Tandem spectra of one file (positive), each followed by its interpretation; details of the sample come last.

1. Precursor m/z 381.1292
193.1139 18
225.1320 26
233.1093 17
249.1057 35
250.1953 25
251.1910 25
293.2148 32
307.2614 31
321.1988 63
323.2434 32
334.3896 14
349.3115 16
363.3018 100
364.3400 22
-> Best ion formula, uncertain: C20H22NaO6+. A better scan would help confirm this. RT 292 s.

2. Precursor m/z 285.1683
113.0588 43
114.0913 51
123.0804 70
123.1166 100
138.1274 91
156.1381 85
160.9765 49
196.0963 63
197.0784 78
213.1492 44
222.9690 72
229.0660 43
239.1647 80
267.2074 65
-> Composition C15H25O5+; not identified further. A better scan would help confirm this. RT 294 s.

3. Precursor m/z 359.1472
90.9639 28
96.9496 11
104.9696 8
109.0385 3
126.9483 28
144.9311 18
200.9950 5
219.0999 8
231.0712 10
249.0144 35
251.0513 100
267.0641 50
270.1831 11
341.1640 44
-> Composition C20H23O6+; not identified further. A better scan would help confirm this. Much of the strong signal is not assigned to this ion. RT 291 s.

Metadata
Source: Homo sapiens
MS platform: LTQ Orbitrap Velos
Study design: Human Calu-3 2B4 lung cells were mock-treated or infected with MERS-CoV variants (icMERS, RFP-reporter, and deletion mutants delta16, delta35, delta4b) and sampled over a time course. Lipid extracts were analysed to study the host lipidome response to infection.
Material: Calu-3 2B4 cells
Method: lipidomics, positive mode
Treatment: icMERS-CoV infection
Time: 18 hours
Study: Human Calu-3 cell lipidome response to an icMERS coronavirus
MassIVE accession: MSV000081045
